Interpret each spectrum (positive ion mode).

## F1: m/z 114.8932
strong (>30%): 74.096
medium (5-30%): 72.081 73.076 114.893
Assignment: Unknown. Observed at 9.9 min.

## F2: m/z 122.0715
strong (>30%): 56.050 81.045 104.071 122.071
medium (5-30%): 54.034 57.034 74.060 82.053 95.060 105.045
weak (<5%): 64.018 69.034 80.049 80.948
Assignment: Neutral losses: NH3 to 105.045, HCN to 95.060. Low-mass fragments fit 105.045 C6H5N2+, 95.060 C5H7N2+, 81.045 C4H5N2+, 80.049 C5H6N+, 69.034 C4H5O+, 64.018 C4H2N+, 57.034 C3H5O+, 54.034 C3H4N+. Observed at 10.0 min.

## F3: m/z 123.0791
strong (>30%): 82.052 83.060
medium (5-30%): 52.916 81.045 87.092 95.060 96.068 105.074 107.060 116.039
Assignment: Neutral losses: HCN to 96.068. Low-mass fragments fit 107.060 C6H7N2+, 95.060 C5H7N2+, 83.060 C4H7N2+, 81.045 C4H5N2+. Observed at 9.7 min.

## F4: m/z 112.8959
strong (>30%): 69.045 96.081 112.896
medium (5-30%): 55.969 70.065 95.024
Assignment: Unknown. Observed at 9.9 min.

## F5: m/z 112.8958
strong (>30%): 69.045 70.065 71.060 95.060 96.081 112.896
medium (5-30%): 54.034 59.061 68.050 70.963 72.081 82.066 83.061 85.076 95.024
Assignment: No confident match or formula. Observed at 9.6 min.

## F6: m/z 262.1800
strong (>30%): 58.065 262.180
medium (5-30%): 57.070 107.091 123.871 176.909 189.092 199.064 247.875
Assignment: Best ion formula, uncertain: C16H24NO2+. Observed at 9.5 min.
Fragment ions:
  57.070 = C4H9+
  58.065 = C3H8N+
  189.092 = C12H13O2+ (C4H11N lost)
  262.180 = C16H24NO2+ precursor

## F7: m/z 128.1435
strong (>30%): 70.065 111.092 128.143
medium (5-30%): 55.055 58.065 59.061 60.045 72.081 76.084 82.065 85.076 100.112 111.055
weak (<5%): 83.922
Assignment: C8H18N+; most likely C8H17N as [M+H]+. No structure assigned. Observed at 9.9 min.

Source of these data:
Organism: Mus musculus
Mass spectrometer: Q Exactive
Study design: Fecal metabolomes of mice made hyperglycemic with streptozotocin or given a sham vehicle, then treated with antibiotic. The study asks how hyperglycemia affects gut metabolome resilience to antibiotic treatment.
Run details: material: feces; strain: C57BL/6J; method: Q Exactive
Data set: Hyperglycemic Gut Antibiotic Resilience
